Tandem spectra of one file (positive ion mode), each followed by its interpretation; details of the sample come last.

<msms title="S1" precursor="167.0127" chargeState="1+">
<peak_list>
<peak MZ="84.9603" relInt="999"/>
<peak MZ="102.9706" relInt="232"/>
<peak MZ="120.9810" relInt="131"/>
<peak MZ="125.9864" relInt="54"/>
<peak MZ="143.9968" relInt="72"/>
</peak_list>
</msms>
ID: Reads as inorganic or metal-containing ion. Confidence 0.80. RT 530 s.

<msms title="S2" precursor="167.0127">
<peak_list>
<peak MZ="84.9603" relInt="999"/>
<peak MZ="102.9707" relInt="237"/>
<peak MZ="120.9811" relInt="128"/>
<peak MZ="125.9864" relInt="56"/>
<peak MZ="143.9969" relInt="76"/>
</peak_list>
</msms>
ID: Reads as inorganic or metal-containing ion. Confidence 0.80. RT 524 s.

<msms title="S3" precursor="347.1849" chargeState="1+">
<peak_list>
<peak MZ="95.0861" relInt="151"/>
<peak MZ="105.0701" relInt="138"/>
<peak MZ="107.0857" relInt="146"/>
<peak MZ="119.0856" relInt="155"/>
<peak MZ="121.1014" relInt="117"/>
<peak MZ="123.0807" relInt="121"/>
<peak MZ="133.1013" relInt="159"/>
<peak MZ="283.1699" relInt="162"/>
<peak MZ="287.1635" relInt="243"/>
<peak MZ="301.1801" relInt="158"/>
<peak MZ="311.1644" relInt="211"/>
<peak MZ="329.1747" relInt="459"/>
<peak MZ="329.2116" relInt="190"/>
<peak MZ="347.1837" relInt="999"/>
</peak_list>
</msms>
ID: Precursor loses H2O to 329.1747, 2 H2O to 311.1644, CH2O2 to 301.1801, CH2O2 + H2O to 283.1699. By mass alone: 123.0807 C8H11O+, 121.1014 C9H13+, 119.0856 C9H11+, 107.0857 C8H11+, 105.0701 C8H9+, 95.0861 C7H11+. RT 511 s.

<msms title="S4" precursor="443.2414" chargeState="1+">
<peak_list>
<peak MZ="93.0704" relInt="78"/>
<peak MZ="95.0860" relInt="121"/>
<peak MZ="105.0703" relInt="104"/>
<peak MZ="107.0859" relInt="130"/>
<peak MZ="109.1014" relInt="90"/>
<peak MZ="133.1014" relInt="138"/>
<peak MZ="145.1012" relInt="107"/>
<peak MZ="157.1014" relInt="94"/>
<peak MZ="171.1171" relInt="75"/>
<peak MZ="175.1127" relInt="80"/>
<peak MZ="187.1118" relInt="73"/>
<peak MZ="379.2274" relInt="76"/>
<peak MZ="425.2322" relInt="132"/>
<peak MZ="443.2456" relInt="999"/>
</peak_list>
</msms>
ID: Best ion formula, uncertain: C26H35O6+. Confidence 0.69. RT 518 s.
Peak assignments: 443.2456 C26H35O6+ (precursor); 425.2322 C26H33O5+; 379.2274 C25H31O3+; 187.1118 C13H15O+; 175.1127 C12H15O+; 171.1171 C13H15+; 157.1014 C12H13+; 109.1014 C8H13+; 107.0859 C8H11+; 105.0703 C8H9+; 95.0860 C7H11+; 93.0704 C7H9+
Candidates for C26H34O6 [M+H]+, with the chance of each: Cinobufagin, CC(=O)OC1C(c2ccc(=O)oc2)C2(C)CCC3C(CCC4CC(O)CCC43C)C23OC13 (15%); something else (85%)

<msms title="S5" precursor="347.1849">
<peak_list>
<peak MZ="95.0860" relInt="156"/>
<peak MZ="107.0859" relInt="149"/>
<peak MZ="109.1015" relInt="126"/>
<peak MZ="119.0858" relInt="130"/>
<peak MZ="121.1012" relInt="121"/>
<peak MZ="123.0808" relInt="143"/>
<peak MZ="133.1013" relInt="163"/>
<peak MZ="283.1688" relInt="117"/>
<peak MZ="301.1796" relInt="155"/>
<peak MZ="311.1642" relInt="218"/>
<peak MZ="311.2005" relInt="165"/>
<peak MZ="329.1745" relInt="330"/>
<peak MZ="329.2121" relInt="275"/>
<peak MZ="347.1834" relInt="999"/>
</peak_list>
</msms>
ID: Precursor loses H2O to 329.1745, 2 H2O to 311.1642, CH2O2 to 301.1796, CH2O2 + H2O to 283.1688. By mass alone: 123.0808 C8H11O+, 121.1012 C9H13+, 119.0858 C9H11+, 109.1015 C8H13+, 107.0859 C8H11+, 95.0860 C7H11+. RT 529 s.

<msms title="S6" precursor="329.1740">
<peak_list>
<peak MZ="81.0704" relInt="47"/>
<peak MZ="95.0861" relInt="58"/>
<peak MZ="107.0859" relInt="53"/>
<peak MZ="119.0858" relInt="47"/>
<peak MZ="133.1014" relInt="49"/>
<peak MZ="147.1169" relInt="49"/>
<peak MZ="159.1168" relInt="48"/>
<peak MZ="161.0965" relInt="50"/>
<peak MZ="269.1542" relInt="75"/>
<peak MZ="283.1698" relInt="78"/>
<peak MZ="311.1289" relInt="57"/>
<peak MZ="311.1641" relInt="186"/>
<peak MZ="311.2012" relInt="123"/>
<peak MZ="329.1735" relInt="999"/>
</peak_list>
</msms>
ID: Precursor loses H2O to 311.1641, CH2O2 to 283.1698, C2H4O2 to 269.1542. By mass alone: 159.1168 C12H15+, 147.1169 C11H15+, 119.0858 C9H11+, 107.0859 C8H11+, 95.0861 C7H11+, 81.0704 C6H9+. RT 519 s.

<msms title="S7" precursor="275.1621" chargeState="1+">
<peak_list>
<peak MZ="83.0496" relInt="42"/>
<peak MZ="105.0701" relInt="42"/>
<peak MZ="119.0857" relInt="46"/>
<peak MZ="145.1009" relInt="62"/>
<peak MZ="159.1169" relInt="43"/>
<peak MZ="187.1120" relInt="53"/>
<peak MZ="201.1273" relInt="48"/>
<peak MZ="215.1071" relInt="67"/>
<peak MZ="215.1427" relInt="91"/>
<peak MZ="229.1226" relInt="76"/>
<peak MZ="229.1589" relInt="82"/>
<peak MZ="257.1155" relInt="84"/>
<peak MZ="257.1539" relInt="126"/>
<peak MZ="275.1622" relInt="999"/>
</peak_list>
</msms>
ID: C15H24NaO3+; most likely C15H24O3 as [M+Na]+. No structure assigned. A better scan would help confirm this. Confidence 0.75. RT 515 s.
Peak assignments: 275.1622 C15H24NaO3+ (precursor); 215.1427 C15H19O+; 201.1273 C14H17O+; 187.1120 C13H15O+; 159.1169 C12H15+; 119.0857 C9H11+; 105.0701 C8H9+; 83.0496 C5H7O+

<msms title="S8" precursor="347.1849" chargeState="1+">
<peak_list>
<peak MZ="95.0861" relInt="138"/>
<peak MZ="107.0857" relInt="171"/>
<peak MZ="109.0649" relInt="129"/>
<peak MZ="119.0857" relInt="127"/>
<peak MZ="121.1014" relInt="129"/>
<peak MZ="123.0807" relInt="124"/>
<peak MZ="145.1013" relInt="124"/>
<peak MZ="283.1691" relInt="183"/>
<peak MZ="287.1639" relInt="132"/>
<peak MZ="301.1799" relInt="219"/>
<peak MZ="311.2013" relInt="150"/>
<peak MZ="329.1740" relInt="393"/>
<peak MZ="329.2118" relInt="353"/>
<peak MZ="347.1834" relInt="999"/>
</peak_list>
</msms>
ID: Precursor loses CH2O2 to 301.1799, C2H4O2 to 287.1639, CH2O2 + H2O to 283.1691. By mass alone: 123.0807 C8H11O+, 121.1014 C9H13+, 119.0857 C9H11+, 109.0649 C7H9O+, 107.0857 C8H11+, 95.0861 C7H11+. RT 523 s.

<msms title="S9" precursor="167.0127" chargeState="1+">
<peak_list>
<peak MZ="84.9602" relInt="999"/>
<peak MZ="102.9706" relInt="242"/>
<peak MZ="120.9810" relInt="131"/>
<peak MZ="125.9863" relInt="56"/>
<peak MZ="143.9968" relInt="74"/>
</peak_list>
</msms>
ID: Reads as inorganic or metal-containing ion. Confidence 0.80. RT 512 s.

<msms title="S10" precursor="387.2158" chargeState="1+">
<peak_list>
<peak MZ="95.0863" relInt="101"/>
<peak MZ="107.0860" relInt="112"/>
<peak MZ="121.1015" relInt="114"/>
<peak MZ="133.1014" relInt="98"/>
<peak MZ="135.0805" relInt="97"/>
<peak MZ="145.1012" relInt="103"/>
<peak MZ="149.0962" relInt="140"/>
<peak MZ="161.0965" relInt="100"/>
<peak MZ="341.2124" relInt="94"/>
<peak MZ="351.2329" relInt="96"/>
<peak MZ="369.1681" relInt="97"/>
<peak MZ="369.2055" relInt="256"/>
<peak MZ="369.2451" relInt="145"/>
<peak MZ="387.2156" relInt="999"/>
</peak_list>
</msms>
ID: The ion is C23H31O5+. Confidence 0.99. RT 522 s.
Peak assignments: 387.2156 C23H31O5+ (precursor); 341.2124 C22H29O3+; 161.0965 C11H13O+; 149.0962 C10H13O+; 121.1015 C9H13+; 107.0860 C8H11+; 95.0863 C7H11+

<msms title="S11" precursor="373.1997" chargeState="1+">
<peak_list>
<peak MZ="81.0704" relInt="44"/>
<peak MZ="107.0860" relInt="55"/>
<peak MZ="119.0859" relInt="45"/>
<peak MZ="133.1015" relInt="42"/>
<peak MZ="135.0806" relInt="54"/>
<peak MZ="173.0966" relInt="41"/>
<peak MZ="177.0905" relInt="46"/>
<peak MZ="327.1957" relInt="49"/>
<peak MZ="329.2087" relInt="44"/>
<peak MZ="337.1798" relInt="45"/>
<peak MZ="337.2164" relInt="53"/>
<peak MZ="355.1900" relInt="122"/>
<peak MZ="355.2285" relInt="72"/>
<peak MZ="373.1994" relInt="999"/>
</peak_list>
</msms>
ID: Precursor loses H2O to 355.1900, 2 H2O to 337.1798, CH2O2 to 327.1957. By mass alone: 119.0859 C9H11+, 107.0860 C8H11+, 81.0704 C6H9+. RT 517 s.

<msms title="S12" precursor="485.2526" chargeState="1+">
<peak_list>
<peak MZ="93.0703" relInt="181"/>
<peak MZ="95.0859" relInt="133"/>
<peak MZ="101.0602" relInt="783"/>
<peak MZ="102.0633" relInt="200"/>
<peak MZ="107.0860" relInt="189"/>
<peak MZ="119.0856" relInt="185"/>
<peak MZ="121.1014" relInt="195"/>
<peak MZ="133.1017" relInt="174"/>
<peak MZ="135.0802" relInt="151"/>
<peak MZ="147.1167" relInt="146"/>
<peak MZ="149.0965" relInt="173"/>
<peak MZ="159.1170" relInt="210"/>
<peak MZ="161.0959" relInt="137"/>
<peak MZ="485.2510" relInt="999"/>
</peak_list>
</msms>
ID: Ranked ion formulas (unconfirmed): C28H37O7+ 0.78. If C28H37O7+: assigned ions: 161.0959 C11H13O+, 159.1170 C12H15+, 149.0965 C10H13O+, 147.1167 C11H15+, 121.1014 C9H13+, 119.0856 C9H11+, 107.0860 C8H11+, 101.0602 C5H9O2+, 95.0859 C7H11+, 93.0703 C7H9+. RT 515 s.

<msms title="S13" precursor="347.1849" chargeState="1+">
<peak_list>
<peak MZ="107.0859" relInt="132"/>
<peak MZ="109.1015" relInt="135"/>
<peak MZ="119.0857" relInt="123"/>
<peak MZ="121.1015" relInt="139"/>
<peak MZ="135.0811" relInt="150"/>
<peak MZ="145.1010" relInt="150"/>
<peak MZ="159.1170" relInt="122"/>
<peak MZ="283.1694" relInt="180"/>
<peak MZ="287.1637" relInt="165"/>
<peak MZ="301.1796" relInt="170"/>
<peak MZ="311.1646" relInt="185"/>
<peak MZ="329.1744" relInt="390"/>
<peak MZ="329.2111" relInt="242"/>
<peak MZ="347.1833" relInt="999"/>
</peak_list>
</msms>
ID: Precursor loses H2O to 329.1744, 2 H2O to 311.1646, CH2O2 to 301.1796, CH2O2 + H2O to 283.1694. By mass alone: 159.1170 C12H15+, 121.1015 C9H13+, 119.0857 C9H11+, 109.1015 C8H13+, 107.0859 C8H11+. RT 517 s.

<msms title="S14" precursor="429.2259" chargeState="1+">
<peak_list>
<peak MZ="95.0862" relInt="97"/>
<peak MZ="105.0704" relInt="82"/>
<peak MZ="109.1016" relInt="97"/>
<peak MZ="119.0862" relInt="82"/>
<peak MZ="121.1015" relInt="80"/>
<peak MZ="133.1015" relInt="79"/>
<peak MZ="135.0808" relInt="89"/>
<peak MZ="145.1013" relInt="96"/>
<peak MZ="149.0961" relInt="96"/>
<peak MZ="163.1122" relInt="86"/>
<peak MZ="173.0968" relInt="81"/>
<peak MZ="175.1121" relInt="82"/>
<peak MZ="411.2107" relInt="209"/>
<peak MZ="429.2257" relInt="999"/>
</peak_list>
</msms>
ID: By mass alone: 163.1122 C11H15O+, 149.0961 C10H13O+, 121.1015 C9H13+, 119.0862 C9H11+, 109.1016 C8H13+, 105.0704 C8H9+, 95.0862 C7H11+. RT 516 s.

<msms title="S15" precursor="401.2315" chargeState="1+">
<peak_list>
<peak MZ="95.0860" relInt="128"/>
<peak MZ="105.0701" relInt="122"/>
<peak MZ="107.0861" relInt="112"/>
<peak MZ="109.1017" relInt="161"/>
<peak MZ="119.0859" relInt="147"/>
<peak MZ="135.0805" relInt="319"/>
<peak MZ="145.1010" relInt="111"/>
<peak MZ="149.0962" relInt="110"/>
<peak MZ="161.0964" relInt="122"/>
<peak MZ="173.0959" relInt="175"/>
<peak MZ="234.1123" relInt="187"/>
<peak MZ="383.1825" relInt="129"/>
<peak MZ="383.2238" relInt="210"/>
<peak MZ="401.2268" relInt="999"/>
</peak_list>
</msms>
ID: By mass alone: 149.0962 C10H13O+, 119.0859 C9H11+, 109.1017 C8H13+, 107.0861 C8H11+, 105.0701 C8H9+, 95.0860 C7H11+. RT 525 s.

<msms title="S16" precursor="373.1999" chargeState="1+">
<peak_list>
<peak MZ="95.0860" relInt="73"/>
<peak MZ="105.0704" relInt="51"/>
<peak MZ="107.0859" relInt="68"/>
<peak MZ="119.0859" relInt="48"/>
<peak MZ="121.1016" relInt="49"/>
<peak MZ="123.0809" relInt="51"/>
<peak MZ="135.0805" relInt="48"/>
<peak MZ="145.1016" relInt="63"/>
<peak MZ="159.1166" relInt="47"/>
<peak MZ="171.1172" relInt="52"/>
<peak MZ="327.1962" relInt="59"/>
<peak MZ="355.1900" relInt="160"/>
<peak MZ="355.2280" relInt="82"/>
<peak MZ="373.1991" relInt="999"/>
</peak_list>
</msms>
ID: Precursor loses H2O to 355.1900, CH2O2 to 327.1962. By mass alone: 171.1172 C13H15+, 123.0809 C8H11O+, 121.1016 C9H13+, 119.0859 C9H11+, 107.0859 C8H11+, 105.0704 C8H9+, 95.0860 C7H11+. RT 528 s.

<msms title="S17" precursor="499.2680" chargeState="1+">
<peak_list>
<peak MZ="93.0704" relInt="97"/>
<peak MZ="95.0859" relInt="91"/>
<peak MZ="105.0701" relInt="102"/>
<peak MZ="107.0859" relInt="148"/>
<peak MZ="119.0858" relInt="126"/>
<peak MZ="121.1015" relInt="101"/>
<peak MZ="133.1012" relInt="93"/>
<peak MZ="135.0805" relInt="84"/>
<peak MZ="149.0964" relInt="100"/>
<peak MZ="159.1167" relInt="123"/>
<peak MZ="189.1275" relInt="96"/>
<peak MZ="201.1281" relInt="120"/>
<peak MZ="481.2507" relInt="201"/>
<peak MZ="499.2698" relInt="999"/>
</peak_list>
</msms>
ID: Best ion formula, uncertain: C29H39O7+. Confidence 0.53. RT 523 s.
Peak assignments: 499.2698 C29H39O7+ (precursor); 201.1281 C14H17O+; 189.1275 C13H17O+; 159.1167 C12H15+; 149.0964 C10H13O+; 121.1015 C9H13+; 119.0858 C9H11+; 107.0859 C8H11+; 105.0701 C8H9+; 95.0859 C7H11+; 93.0704 C7H9+

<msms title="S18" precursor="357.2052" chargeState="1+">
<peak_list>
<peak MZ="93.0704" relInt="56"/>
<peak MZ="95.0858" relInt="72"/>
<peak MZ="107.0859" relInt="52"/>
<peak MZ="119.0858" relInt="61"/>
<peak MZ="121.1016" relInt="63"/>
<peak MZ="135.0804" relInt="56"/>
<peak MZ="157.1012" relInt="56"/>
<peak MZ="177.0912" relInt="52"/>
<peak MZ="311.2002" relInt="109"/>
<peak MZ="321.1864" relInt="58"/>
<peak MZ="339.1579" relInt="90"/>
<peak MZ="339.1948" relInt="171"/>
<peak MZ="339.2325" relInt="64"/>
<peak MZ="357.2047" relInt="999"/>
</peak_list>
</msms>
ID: Precursor loses H2O to 339.1948, 2 H2O to 321.1864, CH2O2 to 311.2002. By mass alone: 157.1012 C12H13+, 121.1016 C9H13+, 119.0858 C9H11+, 107.0859 C8H11+, 95.0858 C7H11+, 93.0704 C7H9+. RT 521 s.

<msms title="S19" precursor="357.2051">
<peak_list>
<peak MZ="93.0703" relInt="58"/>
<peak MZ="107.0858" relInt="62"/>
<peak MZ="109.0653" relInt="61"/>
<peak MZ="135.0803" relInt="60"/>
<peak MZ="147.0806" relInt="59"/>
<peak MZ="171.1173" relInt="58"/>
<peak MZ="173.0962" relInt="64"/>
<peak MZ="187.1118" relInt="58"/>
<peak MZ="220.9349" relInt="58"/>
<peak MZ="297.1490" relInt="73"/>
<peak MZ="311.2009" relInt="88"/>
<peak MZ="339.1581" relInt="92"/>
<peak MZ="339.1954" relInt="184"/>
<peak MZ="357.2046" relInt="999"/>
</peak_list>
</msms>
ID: Precursor loses H2O to 339.1954, CH2O2 to 311.2009. By mass alone: 171.1173 C13H15+, 109.0653 C7H9O+, 107.0858 C8H11+, 93.0703 C7H9+. RT 514 s.

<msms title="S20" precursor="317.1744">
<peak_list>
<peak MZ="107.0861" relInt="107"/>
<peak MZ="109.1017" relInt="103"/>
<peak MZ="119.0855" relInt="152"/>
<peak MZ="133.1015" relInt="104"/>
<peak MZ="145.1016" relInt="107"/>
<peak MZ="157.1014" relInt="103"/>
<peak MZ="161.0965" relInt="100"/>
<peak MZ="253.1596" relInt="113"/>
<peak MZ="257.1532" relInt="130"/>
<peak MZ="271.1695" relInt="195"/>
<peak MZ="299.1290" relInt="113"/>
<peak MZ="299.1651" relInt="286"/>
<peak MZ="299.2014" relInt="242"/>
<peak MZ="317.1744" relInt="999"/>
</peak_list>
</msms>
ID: C19H25O4+; most likely C19H24O4 as [M+H]+. No structure assigned. Confidence 0.72. RT 519 s.
Peak assignments: 317.1744 C19H25O4+ (precursor); 299.1651 C19H23O3+; 271.1695 C18H23O2+; 253.1596 C18H21O+; 161.0965 C11H13O+; 157.1014 C12H13+; 119.0855 C9H11+; 109.1017 C8H13+; 107.0861 C8H11+

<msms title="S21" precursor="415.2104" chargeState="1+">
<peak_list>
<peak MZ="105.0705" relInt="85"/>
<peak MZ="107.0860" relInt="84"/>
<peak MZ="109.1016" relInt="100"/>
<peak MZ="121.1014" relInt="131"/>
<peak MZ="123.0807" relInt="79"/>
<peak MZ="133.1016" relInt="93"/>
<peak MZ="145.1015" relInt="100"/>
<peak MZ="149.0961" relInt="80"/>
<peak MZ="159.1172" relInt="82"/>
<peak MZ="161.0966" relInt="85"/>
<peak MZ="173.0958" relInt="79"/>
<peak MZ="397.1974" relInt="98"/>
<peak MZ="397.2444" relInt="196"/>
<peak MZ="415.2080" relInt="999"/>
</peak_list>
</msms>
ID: By mass alone: 159.1172 C12H15+, 149.0961 C10H13O+, 123.0807 C8H11O+, 121.1014 C9H13+, 109.1016 C8H13+, 107.0860 C8H11+, 105.0705 C8H9+. RT 523 s.

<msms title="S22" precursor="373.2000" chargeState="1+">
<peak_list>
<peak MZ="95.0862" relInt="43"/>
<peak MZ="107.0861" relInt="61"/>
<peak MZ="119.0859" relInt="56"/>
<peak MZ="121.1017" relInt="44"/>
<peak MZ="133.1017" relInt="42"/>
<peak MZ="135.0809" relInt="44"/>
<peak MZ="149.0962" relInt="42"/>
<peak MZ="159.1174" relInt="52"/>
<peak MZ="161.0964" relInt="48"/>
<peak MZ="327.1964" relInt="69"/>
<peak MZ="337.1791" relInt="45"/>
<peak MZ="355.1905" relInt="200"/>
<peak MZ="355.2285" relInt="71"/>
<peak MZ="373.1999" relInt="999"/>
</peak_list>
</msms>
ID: The ion is C22H29O5+. A better scan would help confirm this. Confidence 0.97. RT 511 s.
Peak assignments: 373.1999 C22H29O5+ (precursor); 355.1905 C22H27O4+; 327.1964 C21H27O3+; 161.0964 C11H13O+; 159.1174 C12H15+; 149.0962 C10H13O+; 121.1017 C9H13+; 119.0859 C9H11+; 107.0861 C8H11+; 95.0862 C7H11+
Candidates for C22H30O6 [M+H-H2O]+, with the chance of each: Neoquassin, COC1=CC(C)C2CC3OC(O)CC4C(C)=C(OC)C(=O)C(C2(C)C1=O)C34C (30%); something else (70%)

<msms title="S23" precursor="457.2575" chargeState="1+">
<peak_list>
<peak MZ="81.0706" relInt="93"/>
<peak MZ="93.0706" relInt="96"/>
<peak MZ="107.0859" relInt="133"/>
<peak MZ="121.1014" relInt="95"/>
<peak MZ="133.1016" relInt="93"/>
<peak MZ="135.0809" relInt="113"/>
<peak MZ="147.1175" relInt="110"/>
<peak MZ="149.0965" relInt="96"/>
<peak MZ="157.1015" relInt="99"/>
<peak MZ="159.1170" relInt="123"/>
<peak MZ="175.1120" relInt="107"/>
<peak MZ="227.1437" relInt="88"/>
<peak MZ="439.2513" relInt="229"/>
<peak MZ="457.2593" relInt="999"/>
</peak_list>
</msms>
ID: The ion is C27H37O6+. Confidence 0.95. RT 516 s.
Peak assignments: 457.2593 C27H37O6+ (precursor); 227.1437 C16H19O+; 175.1120 C12H15O+; 159.1170 C12H15+; 157.1015 C12H13+; 149.0965 C10H13O+; 147.1175 C11H15+; 121.1014 C9H13+; 107.0859 C8H11+; 93.0706 C7H9+; 81.0706 C6H9+

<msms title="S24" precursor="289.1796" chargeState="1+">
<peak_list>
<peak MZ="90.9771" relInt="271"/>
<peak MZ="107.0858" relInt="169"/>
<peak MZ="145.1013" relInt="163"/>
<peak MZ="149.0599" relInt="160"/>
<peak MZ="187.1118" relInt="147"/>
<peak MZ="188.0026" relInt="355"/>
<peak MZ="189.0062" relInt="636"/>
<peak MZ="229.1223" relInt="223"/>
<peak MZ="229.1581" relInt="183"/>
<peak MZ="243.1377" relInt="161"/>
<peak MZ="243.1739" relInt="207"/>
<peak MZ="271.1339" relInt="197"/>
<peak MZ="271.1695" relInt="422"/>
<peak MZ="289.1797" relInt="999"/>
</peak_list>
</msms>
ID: The ion is C18H25O3+. Confidence 0.99. RT 530 s.
Peak assignments: 289.1797 C18H25O3+ (precursor); 271.1695 C18H23O2+; 243.1377 C16H19O2+; 229.1223 C15H17O2+; 187.1118 C13H15O+; 149.0599 C9H9O2+; 107.0858 C8H11+

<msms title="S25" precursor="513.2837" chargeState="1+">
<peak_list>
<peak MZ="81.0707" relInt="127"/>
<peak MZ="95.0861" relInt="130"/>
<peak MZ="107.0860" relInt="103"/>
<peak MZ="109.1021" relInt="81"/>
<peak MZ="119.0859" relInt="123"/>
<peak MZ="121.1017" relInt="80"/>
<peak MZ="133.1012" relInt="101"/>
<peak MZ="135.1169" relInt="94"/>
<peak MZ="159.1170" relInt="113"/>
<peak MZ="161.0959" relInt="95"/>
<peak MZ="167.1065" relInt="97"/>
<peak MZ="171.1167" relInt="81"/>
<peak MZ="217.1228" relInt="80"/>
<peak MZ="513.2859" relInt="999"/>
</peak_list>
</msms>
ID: Best ion formula, uncertain: C30H41O7+. Confidence 0.60. RT 529 s.
Peak assignments: 513.2859 C30H41O7+ (precursor); 217.1228 C14H17O2+; 171.1167 C13H15+; 167.1065 C10H15O2+; 161.0959 C11H13O+; 159.1170 C12H15+; 135.1169 C10H15+; 121.1017 C9H13+; 119.0859 C9H11+; 109.1021 C8H13+; 107.0860 C8H11+; 95.0861 C7H11+; 81.0707 C6H9+

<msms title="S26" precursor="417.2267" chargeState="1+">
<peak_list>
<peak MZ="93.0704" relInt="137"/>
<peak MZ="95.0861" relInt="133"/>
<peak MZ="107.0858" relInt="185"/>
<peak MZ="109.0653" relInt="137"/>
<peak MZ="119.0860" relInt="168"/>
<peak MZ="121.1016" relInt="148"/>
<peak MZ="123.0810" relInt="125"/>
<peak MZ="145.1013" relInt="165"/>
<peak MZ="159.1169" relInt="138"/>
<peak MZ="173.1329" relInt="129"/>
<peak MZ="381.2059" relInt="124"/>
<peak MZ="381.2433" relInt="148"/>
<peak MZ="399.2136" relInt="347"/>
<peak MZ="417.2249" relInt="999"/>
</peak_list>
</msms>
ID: Precursor loses 2 H2O to 381.2059. By mass alone: 173.1329 C13H17+, 159.1169 C12H15+, 123.0810 C8H11O+, 121.1016 C9H13+, 119.0860 C9H11+, 109.0653 C7H9O+, 107.0858 C8H11+, 95.0861 C7H11+, 93.0704 C7H9+. RT 520 s.

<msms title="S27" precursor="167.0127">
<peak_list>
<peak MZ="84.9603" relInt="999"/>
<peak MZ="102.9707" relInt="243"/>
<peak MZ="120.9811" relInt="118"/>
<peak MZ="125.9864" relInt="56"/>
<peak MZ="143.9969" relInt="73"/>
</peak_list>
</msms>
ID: Reads as inorganic or metal-containing ion. Confidence 0.80. RT 518 s.

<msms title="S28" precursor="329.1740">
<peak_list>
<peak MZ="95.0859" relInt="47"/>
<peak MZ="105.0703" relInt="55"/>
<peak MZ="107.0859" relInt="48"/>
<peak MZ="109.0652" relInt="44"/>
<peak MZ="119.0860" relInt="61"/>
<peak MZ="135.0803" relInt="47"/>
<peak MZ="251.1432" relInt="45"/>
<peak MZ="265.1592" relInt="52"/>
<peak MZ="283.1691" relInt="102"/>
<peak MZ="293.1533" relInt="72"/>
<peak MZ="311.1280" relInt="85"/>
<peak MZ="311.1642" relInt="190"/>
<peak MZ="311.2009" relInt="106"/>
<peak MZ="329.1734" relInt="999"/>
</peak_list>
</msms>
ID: Precursor loses H2O to 311.1642, 2 H2O to 293.1533, CH2O2 to 283.1691, CH2O2 + H2O to 265.1592. By mass alone: 119.0860 C9H11+, 109.0652 C7H9O+, 107.0859 C8H11+, 105.0703 C8H9+, 95.0859 C7H11+. RT 514 s.

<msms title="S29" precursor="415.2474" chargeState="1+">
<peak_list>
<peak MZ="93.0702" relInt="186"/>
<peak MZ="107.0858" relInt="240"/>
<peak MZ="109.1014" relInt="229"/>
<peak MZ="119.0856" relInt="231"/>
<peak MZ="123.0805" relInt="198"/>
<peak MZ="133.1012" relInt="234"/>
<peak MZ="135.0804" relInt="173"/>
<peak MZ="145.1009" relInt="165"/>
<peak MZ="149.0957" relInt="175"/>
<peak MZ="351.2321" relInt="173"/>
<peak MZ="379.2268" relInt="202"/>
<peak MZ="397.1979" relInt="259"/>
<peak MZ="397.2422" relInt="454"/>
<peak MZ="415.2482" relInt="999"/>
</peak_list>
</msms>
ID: The ion is C25H35O5+. Confidence 1.00. RT 527 s.
Peak assignments: 415.2482 C25H35O5+ (precursor); 379.2268 C25H31O3+; 351.2321 C24H31O2+; 149.0957 C10H13O+; 123.0805 C8H11O+; 119.0856 C9H11+; 109.1014 C8H13+; 107.0858 C8H11+; 93.0702 C7H9+

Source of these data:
Source given for the study: environmental samples
MS platform: Q Exactive
Preparation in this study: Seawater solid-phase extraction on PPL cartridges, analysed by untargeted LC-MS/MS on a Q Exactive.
Material: coastal sea water DOM
Extract: PPL solid-phase extraction
Project: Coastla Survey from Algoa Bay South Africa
